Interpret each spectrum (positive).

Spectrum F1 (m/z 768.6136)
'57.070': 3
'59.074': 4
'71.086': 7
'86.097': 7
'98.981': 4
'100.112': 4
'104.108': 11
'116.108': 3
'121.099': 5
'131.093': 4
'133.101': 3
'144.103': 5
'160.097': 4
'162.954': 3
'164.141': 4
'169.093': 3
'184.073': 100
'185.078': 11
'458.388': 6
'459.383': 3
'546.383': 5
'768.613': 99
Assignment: Small ions: 86.097 C5H12N+, 71.086 C5H11+. No confident formula. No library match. tR 509 s.

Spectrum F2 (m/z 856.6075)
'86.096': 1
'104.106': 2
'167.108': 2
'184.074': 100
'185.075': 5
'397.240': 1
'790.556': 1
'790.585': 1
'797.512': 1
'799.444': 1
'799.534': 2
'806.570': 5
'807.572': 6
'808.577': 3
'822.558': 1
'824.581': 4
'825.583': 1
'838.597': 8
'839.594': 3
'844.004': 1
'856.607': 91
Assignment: Ion formula probably C45H88NNaO10P+. This ion alone may not settle the call. (p = 0.74). tR 510 s.
Annotated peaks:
- 838.597 = C45H86NNaO9P+ (H2O lost)
- 856.607 = C45H88NNaO10P+ (precursor)

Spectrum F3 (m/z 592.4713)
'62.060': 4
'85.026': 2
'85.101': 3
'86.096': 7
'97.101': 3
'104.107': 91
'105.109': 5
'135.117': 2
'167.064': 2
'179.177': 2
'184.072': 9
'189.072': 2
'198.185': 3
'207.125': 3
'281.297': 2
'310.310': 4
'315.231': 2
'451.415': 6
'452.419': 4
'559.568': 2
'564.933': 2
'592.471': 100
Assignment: Probably LPC O-24:1, C32H66NO6P, as [M+H]+. (p = 0.89). tR 518 s.
Annotated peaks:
- 86.096 = C5H12N+
- 104.107 = C5H14NO+
- 310.310 = C20H40NO+
- 451.415 = C29H55O3+ (C3H12NO3P lost)
- 592.471 = C32H67NO6P+ (precursor)

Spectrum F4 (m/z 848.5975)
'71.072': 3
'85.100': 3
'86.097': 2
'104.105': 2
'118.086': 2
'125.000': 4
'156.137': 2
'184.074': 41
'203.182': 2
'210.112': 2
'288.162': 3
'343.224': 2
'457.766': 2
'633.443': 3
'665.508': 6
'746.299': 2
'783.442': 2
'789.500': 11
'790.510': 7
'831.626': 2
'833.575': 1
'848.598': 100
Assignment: Small ions: 118.086 C5H12NO2+, 85.100 C6H13+. No confident formula. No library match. tR 520 s.

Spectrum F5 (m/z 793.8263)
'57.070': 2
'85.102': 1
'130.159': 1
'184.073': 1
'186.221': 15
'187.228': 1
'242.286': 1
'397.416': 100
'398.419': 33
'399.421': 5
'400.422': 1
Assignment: Ion formula probably C50H105N4O2+. (p = 0.79). tR 592 s.
Annotated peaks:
- 186.221 = C12H28N+
- 397.416 = C25H53N2O+

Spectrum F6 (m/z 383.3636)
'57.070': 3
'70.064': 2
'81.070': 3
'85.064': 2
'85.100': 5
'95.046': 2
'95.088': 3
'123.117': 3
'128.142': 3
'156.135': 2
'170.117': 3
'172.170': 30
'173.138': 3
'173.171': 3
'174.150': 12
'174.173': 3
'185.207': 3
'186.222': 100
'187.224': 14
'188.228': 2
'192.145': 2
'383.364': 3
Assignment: Small ions: 172.170 C10H22NO+. Tentative formulas, best first: C23H47N2O2+ 0.38. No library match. tR 612 s.

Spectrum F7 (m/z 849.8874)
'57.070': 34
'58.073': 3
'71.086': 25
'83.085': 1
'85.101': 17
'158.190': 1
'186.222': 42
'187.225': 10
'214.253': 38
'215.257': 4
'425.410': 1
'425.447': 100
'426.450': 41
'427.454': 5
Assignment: Tentatively 1-dodecyl-3-tetradecylurea, CCCCCCCCCCCCCCNC(=O)NCCCCCCCCCCCC or a related isomer (C27H56N2O, [2M+H]+). This ion alone may not settle the call. (p = 0.61). tR 636 s.
Annotated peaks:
- 57.070 = C4H9+
- 71.086 = C5H11+
- 85.101 = C6H13+
- 186.222 = C12H28N+
- 214.253 = C14H32N+
- 425.447 = C27H57N2O+

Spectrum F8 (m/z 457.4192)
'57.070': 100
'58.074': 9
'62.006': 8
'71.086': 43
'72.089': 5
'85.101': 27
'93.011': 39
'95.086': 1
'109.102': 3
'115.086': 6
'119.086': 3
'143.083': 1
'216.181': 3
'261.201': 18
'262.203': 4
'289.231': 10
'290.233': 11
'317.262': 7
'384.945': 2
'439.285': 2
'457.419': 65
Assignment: Small ions: 115.086 C5H11N2O+, 85.101 C6H13+, 71.086 C5H11+, 57.070 C4H9+. No confident formula. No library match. tR 643 s.

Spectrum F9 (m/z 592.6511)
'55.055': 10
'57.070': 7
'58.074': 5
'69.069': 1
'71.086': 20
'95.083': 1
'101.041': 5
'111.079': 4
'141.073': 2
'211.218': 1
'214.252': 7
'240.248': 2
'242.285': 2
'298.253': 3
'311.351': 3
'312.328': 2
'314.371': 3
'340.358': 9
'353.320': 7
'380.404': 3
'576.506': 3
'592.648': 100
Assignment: Ion formula probably C39H82N3+. tR 678 s.

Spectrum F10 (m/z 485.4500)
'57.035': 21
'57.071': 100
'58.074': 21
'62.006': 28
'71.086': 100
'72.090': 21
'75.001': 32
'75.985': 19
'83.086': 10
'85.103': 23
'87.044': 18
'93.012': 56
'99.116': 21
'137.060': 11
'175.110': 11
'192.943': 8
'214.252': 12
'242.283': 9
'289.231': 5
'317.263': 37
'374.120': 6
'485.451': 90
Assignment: Small ions: 137.060 C8H9O2+, 99.116 C7H15+, 87.044 C4H7O2+, 83.086 C6H11+, 71.086 C5H11+. No confident formula. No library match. tR 689 s.

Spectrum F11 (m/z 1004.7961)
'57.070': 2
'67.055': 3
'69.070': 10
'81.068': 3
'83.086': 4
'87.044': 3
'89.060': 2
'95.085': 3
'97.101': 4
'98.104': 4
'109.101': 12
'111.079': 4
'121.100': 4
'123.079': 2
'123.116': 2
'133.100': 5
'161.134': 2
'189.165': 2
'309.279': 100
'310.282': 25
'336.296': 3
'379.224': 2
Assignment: Ion C56H110NO13+, likely [M+NH4]+ of C56H106O13; structure open. (p = 0.73). tR 835 s.
Possible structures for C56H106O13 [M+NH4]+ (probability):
- CCCCCCCCC=CCCCCCCCC(=O)OCCOCCOCCOCCOCCOCCOCCOCCOCCOCCOC(=O)CCCCCCCC=CCCCCCCCC (in silico), p=14%
- not listed, p=86%
Annotated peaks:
- 69.070 = C5H9+
- 83.086 = C6H11+
- 97.101 = C7H13+
- 109.101 = C8H13+
- 133.100 = C10H13+
- 309.279 = C20H37O2+

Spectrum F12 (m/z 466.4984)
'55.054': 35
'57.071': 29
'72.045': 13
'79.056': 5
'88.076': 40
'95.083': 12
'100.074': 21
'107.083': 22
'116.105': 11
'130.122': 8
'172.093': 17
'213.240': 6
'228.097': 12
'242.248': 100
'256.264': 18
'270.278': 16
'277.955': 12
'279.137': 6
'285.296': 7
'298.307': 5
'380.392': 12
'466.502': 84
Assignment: Tentative formulas, best first: C31H64NO+ 0.59. The first would be C31H63NO as [M+H]+. If C31H64NO+: fragment formulas: 270.278 C17H36NO+, 256.264 C16H34NO+, 242.248 C15H32NO+, 88.076 C4H10NO+, 72.045 C3H6NO+, 55.054 C4H7+. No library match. tR 838 s.

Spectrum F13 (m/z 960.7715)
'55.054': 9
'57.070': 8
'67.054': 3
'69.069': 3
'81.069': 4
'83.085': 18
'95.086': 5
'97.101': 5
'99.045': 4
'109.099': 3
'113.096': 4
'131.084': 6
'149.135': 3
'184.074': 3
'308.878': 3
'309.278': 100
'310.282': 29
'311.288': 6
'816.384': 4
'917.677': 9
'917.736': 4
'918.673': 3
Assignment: Small ions: 83.085 C6H11+, 57.070 C4H9+, 55.054 C4H7+. No confident formula. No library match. tR 844 s.

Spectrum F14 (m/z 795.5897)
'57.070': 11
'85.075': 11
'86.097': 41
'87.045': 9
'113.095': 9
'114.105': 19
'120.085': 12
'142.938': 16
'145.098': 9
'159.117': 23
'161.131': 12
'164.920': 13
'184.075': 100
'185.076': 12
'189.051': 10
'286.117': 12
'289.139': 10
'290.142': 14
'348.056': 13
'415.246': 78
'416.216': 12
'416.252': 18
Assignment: Small ions: 159.117 C12H15+, 86.097 C5H12N+, 57.070 C4H9+. No confident formula. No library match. tR 853 s.

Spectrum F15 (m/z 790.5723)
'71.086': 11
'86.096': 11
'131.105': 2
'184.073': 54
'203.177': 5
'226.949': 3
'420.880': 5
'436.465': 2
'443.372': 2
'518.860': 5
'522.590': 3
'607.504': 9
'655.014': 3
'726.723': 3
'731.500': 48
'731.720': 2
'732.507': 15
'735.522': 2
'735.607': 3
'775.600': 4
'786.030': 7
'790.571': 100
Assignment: Ion formula probably C44H82NNaO7P+. Likely class: Glycerophospholipids. (p = 0.81). tR 859 s.
Annotated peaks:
- 71.086 = C5H11+
- 86.096 = C5H12N+
- 731.500 = C41H73NaO7P+ (C3H9N lost)
- 732.507 = C41H74NaO7P+•
- 790.571 = C44H82NNaO7P+ (precursor)

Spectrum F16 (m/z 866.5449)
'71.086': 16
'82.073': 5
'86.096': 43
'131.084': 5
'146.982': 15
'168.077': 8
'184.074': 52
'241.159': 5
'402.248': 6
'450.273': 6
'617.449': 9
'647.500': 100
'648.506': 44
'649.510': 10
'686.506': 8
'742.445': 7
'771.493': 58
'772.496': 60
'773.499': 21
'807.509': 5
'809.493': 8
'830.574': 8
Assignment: Small ions: 86.096 C5H12N+, 71.086 C5H11+. No confident formula. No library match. tR 868 s.

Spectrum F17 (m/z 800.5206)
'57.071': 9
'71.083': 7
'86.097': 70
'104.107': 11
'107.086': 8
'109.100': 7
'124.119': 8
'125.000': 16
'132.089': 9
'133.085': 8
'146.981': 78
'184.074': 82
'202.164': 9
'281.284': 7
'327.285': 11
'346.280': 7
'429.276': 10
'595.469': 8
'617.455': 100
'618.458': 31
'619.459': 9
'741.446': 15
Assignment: Ion C44H76NNaO8P+, likely [M+Na]+ of C44H76NO8P; structure open. Likely class: Glycerophospholipids. (p = 0.91). tR 874 s.
Annotated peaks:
- 57.071 = C4H9+
- 86.097 = C5H12N+
- 104.107 = C5H14NO+
- 107.086 = C8H11+
- 109.100 = C8H13+
- 146.981 = C2H5NaO4P+
- 281.284 = C19H37O+
- 741.446 = C41H67NaO8P+ (C3H9N lost)

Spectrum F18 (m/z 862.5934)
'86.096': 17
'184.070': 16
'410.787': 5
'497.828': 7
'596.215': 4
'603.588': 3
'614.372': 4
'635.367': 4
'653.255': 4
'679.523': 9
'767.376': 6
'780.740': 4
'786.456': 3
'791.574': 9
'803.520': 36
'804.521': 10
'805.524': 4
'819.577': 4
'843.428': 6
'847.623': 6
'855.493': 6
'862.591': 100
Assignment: Ion formula probably C47H86NNaO9P+. This ion alone may not settle the call. (p = 0.57). tR 879 s.
Annotated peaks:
- 86.096 = C5H12N+
- 603.588 = C44H75+
- 635.367 = C33H57NaO8P+
- 679.523 = C44H72O3P+ (C3H14NNaO6 lost)
- 803.520 = C44H77NaO9P+ (C3H9N lost)
- 862.591 = C47H86NNaO9P+ (precursor)

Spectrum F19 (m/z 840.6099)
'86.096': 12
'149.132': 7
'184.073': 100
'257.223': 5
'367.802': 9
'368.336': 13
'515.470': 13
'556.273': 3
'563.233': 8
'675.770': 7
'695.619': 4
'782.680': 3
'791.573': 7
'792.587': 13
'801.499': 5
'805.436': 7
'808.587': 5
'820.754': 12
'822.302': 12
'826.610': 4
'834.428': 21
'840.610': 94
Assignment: Ion formula probably C45H88NNaO9P+. This ion alone may not settle the call. (p = 0.62). tR 883 s.
Annotated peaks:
- 86.096 = C5H12N+
- 149.132 = C11H17+
- 695.619 = C43H83O6+ (C2H5NNaO3P lost)
- 792.587 = C44H84NNaO7P+ (CH4O2 lost)
- 840.610 = C45H88NNaO9P+ (precursor)

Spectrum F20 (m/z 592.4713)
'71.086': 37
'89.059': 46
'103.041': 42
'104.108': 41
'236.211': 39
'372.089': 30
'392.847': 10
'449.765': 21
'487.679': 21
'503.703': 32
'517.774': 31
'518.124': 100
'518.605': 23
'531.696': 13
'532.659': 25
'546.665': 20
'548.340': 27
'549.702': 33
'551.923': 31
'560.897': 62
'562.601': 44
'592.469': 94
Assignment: The ion is C32H67NO6P+. A better scan would help confirm this. Some main peaks are unassigned, so the spectrum may be mixed. tR 903 s.

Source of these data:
Organism or sample type: Tunicata
Acquired on: 6545 Q-TOF LC/MS
Preparation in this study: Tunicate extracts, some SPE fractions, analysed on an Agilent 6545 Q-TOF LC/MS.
Material: tunicate
Method: Agilent 6545 Q-TOF LC/MS
Title: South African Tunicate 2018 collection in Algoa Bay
